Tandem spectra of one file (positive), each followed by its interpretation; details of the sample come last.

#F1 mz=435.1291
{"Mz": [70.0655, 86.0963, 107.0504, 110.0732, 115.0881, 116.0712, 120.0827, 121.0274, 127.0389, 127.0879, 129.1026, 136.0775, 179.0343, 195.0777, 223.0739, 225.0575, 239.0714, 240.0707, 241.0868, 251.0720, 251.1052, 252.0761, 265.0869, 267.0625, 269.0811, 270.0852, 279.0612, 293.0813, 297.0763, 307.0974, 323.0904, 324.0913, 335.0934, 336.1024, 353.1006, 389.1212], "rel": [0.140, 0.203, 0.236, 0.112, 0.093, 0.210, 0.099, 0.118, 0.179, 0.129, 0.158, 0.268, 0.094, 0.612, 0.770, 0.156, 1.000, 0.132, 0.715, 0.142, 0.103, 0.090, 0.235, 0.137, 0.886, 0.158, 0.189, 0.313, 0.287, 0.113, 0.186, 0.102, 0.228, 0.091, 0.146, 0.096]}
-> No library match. No formula scored well. By mass alone: 127.0879 C6H11N2O+, 116.0712 C5H10NO2+, 115.0881 C5H11N2O+, 107.0504 C7H7O+, 86.0963 C5H12N+, 70.0655 C4H8N+. Commonly read as 86.0963 (leucine or isoleucine immonium), though other structures fit. Retention 163 s.

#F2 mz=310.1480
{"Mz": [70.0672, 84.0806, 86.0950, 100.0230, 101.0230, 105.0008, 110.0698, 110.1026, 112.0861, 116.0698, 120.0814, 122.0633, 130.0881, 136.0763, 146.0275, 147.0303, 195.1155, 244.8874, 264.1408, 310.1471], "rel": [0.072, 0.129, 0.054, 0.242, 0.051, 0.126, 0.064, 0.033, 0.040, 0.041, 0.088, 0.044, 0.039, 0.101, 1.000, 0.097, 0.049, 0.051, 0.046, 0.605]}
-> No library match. Tentative formulas, best first: C16H24NO3S+ (score 0.78, explains 56%). The first would be C16H23NO3S as [M+H]+. If C16H24NO3S+: assigned ions: 146.0275 C5H8NO2S+, 136.0763 C8H10NO+, 122.0633 C4H12NOS+, 120.0814 C8H10N+, 105.0008 C3H5O2S+, 101.0230 C4H5O3+, 100.0230 C4H6NS+, 84.0806 C5H10N+. Retention 165 s.

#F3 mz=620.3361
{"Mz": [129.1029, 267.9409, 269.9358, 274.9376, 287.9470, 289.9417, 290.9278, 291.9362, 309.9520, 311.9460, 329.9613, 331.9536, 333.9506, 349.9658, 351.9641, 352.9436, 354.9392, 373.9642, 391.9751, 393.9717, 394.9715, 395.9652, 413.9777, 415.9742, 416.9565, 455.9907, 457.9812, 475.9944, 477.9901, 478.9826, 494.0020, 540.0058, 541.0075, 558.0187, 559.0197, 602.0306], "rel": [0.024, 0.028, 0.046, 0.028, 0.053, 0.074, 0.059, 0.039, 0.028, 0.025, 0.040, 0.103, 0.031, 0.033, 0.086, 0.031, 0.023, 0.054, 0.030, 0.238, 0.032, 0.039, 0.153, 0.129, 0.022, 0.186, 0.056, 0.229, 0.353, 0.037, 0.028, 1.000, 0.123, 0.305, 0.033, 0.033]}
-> Ion formula probably C27H47N7NaO8+. Another ion of the same compound would help confirm this. Some main peaks are unassigned, so the spectrum may be mixed. Retention 165 s.

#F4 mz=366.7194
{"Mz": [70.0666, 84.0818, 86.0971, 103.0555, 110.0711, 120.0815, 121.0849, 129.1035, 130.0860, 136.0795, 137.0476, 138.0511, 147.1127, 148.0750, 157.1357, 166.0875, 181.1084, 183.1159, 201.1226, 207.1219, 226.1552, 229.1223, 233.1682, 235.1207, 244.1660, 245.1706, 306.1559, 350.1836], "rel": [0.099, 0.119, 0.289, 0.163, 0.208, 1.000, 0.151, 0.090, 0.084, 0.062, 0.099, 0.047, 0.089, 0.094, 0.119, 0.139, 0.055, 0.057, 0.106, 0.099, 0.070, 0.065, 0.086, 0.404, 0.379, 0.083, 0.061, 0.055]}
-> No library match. No formula scored well. By mass alone: 147.1127 C6H15N2O2+, 129.1035 C6H13N2O+, 120.0815 C8H10N+, 110.0711 C5H8N3+, 103.0555 C8H7+, 86.0971 C5H12N+, 84.0818 C5H10N+. Commonly read as 120.0815 (phenylalanine immonium), 110.0711 (histidine immonium), 86.0971 (leucine or isoleucine immonium), though other structures fit. Retention 210 s.

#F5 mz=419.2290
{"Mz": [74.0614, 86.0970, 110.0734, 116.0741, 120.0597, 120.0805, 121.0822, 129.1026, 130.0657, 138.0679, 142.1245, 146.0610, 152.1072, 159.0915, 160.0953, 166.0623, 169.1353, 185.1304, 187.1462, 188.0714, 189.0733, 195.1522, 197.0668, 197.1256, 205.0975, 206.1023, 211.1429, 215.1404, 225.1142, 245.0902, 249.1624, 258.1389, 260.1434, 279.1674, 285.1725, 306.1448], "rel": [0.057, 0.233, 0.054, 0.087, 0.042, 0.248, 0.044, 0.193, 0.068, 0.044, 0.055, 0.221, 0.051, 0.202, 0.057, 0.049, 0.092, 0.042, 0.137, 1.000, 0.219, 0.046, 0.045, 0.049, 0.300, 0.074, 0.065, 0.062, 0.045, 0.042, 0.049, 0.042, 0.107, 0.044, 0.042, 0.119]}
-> Tentatively CC(C)CC(N)C(=O)NC(C(=O)NC(Cc1c[nH]c2ccccc12)C(=O)O)C(C)O or a related isomer (C21H30N4O5, [M+H]+). Retention 211 s.
Fragment ions: 306.1448: C15H20N3O4+ loss of C6H11NO; 279.1674: C10H23N4O5+ loss of C11H8; 260.1434: C19H18N+ loss of C2H13N3O5; 249.1624: C14H21N2O2+ loss of C7H10N2O3; 245.0902: C8H13N4O5+ loss of C13H18; 215.1404: C10H19N2O3+; 205.0975: C11H13N2O2+; 197.1256: C5H17N4O4+; 197.0668: C7H9N4O3+; 188.0714: C11H10NO2+; 187.1462: C9H19N2O2+; 185.1304: C9H17N2O2+; 169.1353: C9H17N2O+; 166.0623: C7H8N3O2+; 159.0915: C10H11N2+; 152.1072: C9H14NO+; 146.0610: C9H8NO+; 130.0657: C9H8N+; 129.1026: C6H13N2O+; 120.0805: C8H10N+; 86.0970: C5H12N+; 74.0614: C3H8NO+

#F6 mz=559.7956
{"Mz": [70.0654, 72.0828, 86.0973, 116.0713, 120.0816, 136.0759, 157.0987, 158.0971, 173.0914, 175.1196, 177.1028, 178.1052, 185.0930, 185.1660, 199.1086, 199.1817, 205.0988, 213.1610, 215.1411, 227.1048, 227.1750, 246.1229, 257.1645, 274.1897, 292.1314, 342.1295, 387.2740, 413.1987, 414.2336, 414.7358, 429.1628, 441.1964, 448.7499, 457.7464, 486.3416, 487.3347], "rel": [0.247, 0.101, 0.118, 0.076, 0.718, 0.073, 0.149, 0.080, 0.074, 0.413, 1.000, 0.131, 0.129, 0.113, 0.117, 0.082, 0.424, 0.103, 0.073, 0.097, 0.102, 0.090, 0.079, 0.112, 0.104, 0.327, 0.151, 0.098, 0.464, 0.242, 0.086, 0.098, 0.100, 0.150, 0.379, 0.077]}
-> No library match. No formula scored well. By mass alone: 158.0971 C11H12N+, 120.0816 C8H10N+, 116.0713 C5H10NO2+, 86.0973 C5H12N+, 70.0654 C4H8N+. Commonly read as 120.0816 (phenylalanine immonium), 70.0654 (proline immonium), though other structures fit. Retention 220 s.

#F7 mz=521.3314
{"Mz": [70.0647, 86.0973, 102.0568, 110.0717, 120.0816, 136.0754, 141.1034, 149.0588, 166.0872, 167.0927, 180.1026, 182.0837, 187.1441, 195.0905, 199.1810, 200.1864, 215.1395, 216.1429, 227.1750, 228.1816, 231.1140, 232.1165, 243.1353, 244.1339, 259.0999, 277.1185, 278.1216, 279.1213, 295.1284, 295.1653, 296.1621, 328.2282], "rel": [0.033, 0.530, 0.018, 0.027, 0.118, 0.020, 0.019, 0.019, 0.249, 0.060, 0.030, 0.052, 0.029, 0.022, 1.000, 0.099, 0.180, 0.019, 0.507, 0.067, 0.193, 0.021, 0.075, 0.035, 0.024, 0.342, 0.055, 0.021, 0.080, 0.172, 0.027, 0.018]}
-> Ion C27H45N4O6+, likely [M+H]+ of C27H44N4O6; structure open. This scan alone may not settle the call. Retention 228 s.
Fragment ions: 295.1653: C15H23N2O4+; 277.1185: C14H17N2O4+; 243.1353: C11H19N2O4+; 231.1140: C13H15N2O2+; 215.1395: C10H19N2O3+; 199.1810: C11H23N2O+; 166.0872: C9H12NO2+; 120.0816: C8H10N+; 86.0973: C5H12N+

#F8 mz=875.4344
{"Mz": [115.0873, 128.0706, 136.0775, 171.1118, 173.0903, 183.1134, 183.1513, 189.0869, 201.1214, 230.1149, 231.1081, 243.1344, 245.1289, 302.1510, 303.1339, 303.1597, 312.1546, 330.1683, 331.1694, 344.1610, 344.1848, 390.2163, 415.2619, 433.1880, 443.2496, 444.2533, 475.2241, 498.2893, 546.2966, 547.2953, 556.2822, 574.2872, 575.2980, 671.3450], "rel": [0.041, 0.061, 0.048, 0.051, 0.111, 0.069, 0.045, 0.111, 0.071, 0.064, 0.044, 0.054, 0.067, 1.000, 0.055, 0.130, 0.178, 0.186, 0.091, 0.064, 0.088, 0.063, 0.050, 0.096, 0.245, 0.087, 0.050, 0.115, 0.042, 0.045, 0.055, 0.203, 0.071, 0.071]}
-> Ion formula probably C41H63N8O11S+. Retention 248 s.
Fragment ions: 183.1513: C10H19N2O+; 128.0706: C6H10NO2+; 115.0873: C5H11N2O+

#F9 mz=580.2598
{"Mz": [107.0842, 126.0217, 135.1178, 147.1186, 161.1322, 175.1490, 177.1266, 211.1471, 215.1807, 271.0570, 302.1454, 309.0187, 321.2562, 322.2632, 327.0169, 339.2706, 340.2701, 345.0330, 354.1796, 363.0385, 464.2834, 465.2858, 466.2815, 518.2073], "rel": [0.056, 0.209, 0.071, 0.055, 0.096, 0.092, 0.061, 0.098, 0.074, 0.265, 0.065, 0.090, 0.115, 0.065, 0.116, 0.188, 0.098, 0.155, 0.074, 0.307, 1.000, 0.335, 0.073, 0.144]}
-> Likely taurodeoxycholic acid 3-sulfate, CC(CCC(=O)NCCS(=O)(=O)O)C1CCC2C3CCC4CC(OS(=O)(=O)O)CCC4(C)C3CC(O)C12C or a close isomer (C26H45NO9S2, [M+H]+). Retention 270 s.
Fragment ions: 466.2815: C25H40NO7+ loss of CH6O2S2; 345.0330: C10H17O9S2+; 340.2701: C20H38NOS+; 339.2706: C24H35O+; 215.1807: C16H23+; 175.1490: C13H19+; 147.1186: C11H15+; 135.1178: C10H15+; 126.0217: C2H8NO3S+
Chance of each structure for C26H45NO9S2 [M+H]+: taurodeoxycholic acid 3-sulfate, CC(CCC(=O)NCCS(=O)(=O)O)C1CCC2C3CCC4CC(OS(=O)(=O)O)CCC4(C)C3CC(O)C12C: 0.34; Taurochenodeoxycholic acid 3-sulfate, CC(CCC(=O)NCCS(=O)(=O)O)C1CCC2C3C(O)CC4CC(OS(=O)(=O)O)CCC4(C)C3CCC12C: 0.03; none of these: 0.63

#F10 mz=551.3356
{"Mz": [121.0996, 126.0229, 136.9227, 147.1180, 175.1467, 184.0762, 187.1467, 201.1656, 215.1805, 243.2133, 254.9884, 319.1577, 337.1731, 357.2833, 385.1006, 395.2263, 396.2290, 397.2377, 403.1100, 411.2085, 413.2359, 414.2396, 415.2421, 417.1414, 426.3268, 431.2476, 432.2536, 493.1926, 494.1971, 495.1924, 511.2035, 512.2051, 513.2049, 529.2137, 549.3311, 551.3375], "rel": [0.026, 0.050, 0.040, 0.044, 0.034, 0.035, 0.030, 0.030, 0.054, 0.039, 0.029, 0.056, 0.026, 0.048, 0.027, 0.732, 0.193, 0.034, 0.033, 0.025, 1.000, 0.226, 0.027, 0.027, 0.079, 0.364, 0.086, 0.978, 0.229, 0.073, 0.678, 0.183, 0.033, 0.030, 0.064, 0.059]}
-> Ion formula probably C26H51N2O8S+. Some main peaks are unassigned, so the spectrum may be mixed. Retention 298 s.

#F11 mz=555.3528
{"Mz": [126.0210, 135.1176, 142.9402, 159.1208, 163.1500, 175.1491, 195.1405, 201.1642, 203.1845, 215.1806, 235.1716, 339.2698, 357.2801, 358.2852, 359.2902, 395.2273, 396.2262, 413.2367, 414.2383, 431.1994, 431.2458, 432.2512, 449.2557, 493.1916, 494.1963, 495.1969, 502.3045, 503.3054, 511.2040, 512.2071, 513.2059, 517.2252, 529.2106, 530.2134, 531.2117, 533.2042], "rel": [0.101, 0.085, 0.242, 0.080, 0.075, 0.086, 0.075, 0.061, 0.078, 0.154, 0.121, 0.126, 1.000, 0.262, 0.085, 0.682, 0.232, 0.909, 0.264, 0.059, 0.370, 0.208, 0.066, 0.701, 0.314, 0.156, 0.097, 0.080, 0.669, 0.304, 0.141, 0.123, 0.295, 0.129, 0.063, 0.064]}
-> Ion C30H51O9+, likely [M+H]+ of C30H50O9; structure open. Some main peaks are unassigned, so the spectrum may be mixed. Retention 319 s.

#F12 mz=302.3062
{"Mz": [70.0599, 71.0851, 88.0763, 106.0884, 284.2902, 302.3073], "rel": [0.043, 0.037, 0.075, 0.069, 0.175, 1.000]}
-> Ion C18H40NO2+, likely [M+H]+ of C18H39NO2; structure open. Retention 356 s.

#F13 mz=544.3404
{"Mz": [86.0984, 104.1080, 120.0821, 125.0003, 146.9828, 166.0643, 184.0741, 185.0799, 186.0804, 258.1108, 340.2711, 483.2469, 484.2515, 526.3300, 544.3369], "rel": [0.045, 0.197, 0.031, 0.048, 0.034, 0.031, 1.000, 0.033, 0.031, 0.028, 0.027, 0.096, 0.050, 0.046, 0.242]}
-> Probably LPC 20:4, C28H50NO7P, as [M+H]+. Retention 387 s.
Fragment ions: 544.3369: C28H51NO7P+ precursor; 526.3300: C28H49NO6P+ loss of H2O; 184.0741: C5H15NO4P+; 125.0003: C2H6O4P+; 104.1080: C5H14NO+

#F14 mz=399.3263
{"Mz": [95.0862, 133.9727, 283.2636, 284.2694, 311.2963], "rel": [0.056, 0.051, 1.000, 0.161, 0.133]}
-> Ion formula probably C27H43O2+. This scan alone may not settle the call. Retention 408 s.
Fragment ions: 311.2963: C20H39O2+ loss of C7H4; 283.2636: C18H35O2+ loss of C9H8; 95.0862: C7H11+
Chance of each structure: Calcitriol, C=C1C(=CC=C2CCCC3(C)C2CCC3C(C)CCCC(C)(C)O)CC(O)CC1O as [M+H-H2O]+: 0.26; Tacalcitol, C=C1C(=CC=C2CCCC3(C)C2CCC3C(C)CCC(O)C(C)C)CC(O)CC1O as [M+H-H2O]+: 0.07; CC(=CCC(=O)C(C)C1CCC2C3CC=C4CCCCC4(C)C3CCC12C)CO as [M+H]+: 0.05; CC(C)C(=O)C=CC(C)C1CCC2C3CC=C4CC(O)CCC4(C)C3CCC12C as [M+H]+: 0.04; none of these: 0.58

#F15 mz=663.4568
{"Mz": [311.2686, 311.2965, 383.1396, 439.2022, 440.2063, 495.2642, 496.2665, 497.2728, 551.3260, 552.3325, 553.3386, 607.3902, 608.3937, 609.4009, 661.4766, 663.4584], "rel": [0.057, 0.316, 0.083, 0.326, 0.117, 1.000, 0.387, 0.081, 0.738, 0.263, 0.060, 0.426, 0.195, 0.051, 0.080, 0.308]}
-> Ion formula probably C42H64O4P+. Another ion of the same compound would help confirm this. Retention 678 s.

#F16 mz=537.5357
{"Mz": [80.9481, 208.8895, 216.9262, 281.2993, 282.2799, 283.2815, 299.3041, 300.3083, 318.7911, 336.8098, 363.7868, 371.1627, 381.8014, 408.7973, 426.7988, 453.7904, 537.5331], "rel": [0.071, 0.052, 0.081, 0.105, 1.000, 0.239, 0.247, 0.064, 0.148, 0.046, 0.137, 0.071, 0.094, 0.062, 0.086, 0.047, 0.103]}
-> Tentatively N-[2-(hexadecanoylamino)ethyl]hexadecanamide, CCCCCCCCCCCCCCCC(=O)NCCNC(=O)CCCCCCCCCCCCCCC or a related isomer (C34H68N2O2, [M+H]+). Retention 726 s.
Fragment ions: 537.5331: C34H69N2O2+ precursor; 282.2799: C18H36NO+
Chance of each structure for C34H68N2O2 [M+H]+: N-[2-(hexadecanoylamino)ethyl]hexadecanamide, CCCCCCCCCCCCCCCC(=O)NCCNC(=O)CCCCCCCCCCCCCCC: 0.65; none of these: 0.35

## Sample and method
Organism: Acinonyx jubatus
Acquired on: maXis
Extract: 50% methanol
Treatment: beef-only diet
Method: C18 UHPLC, maXis Q-TOF, positive mode
Material: feces
Study: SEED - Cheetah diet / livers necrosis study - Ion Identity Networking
